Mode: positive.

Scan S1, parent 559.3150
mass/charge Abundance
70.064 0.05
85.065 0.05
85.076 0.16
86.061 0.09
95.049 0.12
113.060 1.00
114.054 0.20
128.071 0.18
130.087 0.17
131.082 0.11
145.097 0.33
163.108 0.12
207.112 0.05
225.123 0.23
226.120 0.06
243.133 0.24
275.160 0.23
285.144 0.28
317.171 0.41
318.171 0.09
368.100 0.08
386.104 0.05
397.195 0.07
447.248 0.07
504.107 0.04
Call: Low-mass fragments fit 163.108 C6H15N2O3+, 131.082 C5H11N2O2+, 130.087 C6H12NO2+, 128.071 C6H10NO2+, 113.060 C6H9O2+, 95.049 C6H7O+, 85.076 C4H9N2+. Formula: undetermined. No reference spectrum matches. tR 190 s.

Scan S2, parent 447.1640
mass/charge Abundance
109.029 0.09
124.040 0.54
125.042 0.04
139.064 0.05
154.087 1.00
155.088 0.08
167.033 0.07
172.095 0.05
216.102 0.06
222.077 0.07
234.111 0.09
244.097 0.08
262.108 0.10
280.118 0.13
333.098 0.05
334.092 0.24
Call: Low-mass fragments fit 154.087 C8H12NO2+, 124.040 C6H6NO2+, 109.029 C6H5O2+. Formula: undetermined. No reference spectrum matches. tR 190 s.

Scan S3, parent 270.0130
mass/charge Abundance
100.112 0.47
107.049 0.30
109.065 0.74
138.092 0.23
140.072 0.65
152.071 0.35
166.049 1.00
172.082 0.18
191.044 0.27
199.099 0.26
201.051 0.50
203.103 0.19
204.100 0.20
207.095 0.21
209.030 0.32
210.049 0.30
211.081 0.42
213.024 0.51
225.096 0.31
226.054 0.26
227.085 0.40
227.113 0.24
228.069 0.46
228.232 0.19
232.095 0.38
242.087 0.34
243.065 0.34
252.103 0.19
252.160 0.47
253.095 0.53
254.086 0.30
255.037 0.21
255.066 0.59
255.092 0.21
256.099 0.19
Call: Formula: undetermined. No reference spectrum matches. tR 191 s.

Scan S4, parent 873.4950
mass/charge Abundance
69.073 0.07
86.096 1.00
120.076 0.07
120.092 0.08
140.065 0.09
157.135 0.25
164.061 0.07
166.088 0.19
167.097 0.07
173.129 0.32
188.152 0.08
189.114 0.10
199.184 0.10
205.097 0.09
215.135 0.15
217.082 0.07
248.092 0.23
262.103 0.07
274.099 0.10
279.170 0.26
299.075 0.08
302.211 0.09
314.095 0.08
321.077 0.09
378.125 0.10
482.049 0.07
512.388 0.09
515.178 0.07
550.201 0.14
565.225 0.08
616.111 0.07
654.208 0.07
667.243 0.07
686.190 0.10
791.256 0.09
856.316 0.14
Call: Low-mass fragments fit 173.129 C8H17N2O2+, 86.096 C5H12N+. Often a marker: 86.096 (leucine or isoleucine immonium); isomers are possible. Formula: undetermined. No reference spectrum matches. tR 192 s.

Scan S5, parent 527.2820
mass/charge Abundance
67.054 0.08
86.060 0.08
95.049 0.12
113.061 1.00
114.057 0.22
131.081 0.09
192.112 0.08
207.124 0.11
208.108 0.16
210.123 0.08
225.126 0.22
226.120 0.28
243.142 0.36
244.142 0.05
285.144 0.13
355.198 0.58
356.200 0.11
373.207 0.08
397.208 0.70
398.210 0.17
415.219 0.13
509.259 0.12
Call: Low-mass fragments fit 131.081 C5H11N2O2+, 95.049 C6H7O+, 86.060 C4H8NO+, 67.054 C5H7+. Formula: undetermined. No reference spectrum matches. tR 192 s.

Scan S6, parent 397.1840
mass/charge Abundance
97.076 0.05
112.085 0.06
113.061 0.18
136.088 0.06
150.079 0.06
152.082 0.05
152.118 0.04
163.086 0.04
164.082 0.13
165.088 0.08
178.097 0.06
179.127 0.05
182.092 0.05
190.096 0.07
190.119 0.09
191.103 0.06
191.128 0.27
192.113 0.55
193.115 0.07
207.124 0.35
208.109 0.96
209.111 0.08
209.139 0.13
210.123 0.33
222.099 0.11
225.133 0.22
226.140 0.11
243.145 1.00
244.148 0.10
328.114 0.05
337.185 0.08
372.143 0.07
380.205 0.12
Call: Low-mass fragments fit 113.061 C6H9O2+, 97.076 C5H9N2+. Formula candidates: C16H25N6O6+ (87% of fragment height). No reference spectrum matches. tR 192 s.

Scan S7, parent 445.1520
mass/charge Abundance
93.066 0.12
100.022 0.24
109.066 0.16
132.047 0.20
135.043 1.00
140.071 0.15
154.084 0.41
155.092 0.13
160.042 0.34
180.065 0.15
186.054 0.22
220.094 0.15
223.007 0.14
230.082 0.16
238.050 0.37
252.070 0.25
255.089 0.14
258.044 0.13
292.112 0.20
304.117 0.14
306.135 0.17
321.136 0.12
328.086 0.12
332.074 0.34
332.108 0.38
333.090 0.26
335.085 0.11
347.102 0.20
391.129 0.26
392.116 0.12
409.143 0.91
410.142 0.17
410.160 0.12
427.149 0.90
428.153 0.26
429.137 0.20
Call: Low-mass fragments fit 140.071 C7H10NO2+. Formula: undetermined. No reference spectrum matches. tR 194 s.

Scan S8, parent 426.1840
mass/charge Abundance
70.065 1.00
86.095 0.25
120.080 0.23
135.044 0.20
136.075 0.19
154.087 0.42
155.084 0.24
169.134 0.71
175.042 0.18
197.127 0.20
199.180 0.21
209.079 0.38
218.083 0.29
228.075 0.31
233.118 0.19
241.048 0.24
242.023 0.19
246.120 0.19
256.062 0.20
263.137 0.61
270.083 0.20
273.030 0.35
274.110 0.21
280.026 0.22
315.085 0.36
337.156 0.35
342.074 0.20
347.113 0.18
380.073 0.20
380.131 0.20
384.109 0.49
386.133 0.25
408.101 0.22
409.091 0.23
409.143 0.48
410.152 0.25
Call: Mass differences fit C6H12O6 to 246.120. Low-mass fragments fit 169.134 C9H17N2O+, 154.087 C8H12NO2+, 70.065 C4H8N+. Often a marker: 70.065 (proline immonium); isomers are possible. Formula: undetermined. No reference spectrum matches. tR 200 s.

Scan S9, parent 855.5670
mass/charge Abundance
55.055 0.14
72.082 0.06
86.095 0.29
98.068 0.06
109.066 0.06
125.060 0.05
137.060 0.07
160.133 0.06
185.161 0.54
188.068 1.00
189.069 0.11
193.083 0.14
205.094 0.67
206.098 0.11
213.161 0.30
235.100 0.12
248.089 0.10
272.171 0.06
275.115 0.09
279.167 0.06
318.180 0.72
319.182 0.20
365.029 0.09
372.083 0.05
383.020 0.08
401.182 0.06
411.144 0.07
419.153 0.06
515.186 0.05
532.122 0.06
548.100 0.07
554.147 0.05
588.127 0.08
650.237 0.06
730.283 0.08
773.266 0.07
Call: Low-mass fragments fit 125.060 C7H9O2+, 55.055 C4H7+. Formula: undetermined. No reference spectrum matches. tR 200 s.

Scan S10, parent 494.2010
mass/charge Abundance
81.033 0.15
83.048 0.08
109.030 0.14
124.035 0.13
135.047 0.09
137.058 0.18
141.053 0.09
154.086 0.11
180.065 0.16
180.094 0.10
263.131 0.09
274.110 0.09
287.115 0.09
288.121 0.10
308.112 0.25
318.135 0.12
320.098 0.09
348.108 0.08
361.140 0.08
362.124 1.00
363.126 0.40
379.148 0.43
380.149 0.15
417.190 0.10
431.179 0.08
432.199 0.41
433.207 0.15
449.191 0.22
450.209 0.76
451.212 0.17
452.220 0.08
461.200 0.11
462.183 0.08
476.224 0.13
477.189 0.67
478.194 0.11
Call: Mass differences fit CO2 to 450.209. Low-mass fragments fit 154.086 C8H12NO2+. Formula: undetermined. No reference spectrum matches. tR 201 s.

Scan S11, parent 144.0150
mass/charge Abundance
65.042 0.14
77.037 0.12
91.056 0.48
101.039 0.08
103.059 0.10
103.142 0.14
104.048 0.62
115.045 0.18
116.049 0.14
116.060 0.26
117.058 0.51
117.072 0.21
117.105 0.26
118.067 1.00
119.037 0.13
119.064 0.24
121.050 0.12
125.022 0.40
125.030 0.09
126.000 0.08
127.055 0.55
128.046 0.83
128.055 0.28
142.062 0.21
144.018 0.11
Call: Formula: undetermined. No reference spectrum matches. tR 204 s.

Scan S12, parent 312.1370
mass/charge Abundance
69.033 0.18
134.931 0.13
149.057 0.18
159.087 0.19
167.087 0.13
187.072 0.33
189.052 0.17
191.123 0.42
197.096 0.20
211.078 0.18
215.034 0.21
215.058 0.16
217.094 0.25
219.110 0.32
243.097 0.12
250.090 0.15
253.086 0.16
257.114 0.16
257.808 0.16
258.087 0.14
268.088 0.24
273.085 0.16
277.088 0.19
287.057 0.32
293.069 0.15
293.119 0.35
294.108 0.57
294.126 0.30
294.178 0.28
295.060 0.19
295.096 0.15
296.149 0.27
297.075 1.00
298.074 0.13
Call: Mass differences fit H2O to 294.126. Low-mass fragments fit 167.087 C13H11+. Formula: undetermined. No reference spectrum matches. tR 204 s.

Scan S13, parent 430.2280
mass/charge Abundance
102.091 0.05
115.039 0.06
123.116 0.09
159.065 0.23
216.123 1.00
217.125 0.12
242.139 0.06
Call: Low-mass fragments fit 115.039 C5H7O3+. Formula: undetermined. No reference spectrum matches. tR 208 s.

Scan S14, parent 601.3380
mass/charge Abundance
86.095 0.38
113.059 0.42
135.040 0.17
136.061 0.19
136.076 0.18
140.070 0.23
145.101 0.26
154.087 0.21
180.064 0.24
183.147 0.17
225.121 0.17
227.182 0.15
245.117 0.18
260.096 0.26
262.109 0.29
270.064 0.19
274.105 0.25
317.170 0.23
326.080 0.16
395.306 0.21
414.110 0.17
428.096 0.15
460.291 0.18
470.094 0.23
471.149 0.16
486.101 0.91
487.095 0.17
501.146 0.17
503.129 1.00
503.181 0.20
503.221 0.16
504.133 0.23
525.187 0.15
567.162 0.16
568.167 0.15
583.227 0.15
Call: Low-mass fragments fit 154.087 C8H12NO2+, 145.101 C11H13+, 136.076 C8H10NO+. Often a marker: 136.076 (tyrosine immonium); isomers are possible. Formula: undetermined. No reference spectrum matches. tR 209 s.

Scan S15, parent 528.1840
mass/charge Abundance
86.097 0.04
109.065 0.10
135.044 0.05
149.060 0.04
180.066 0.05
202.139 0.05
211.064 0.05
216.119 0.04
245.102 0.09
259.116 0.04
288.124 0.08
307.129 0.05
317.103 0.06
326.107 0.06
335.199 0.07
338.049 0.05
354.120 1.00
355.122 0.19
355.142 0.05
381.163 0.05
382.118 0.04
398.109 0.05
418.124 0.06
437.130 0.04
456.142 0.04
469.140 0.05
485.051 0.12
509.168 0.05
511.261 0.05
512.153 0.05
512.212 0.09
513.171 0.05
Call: Formula candidates: C23H34N3O7S2+ (89% of fragment height). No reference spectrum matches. tR 211 s.

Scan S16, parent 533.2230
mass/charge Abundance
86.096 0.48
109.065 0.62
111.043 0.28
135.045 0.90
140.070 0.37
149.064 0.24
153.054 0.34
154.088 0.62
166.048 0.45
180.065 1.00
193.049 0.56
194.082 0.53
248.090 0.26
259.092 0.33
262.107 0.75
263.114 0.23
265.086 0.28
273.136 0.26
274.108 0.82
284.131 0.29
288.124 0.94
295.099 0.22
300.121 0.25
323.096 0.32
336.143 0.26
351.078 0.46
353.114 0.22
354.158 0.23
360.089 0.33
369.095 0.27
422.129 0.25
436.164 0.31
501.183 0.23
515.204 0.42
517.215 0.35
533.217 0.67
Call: Low-mass fragments fit 109.065 C7H9O+, 86.096 C5H12N+. Often a marker: 86.096 (leucine or isoleucine immonium); isomers are possible. Formula: undetermined. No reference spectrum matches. tR 213 s.

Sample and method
Organism: Lecanicillium psalliotae
Mass spectrometer: Xevo TQ MS
Strain: H35
Medium: brown rice
Title: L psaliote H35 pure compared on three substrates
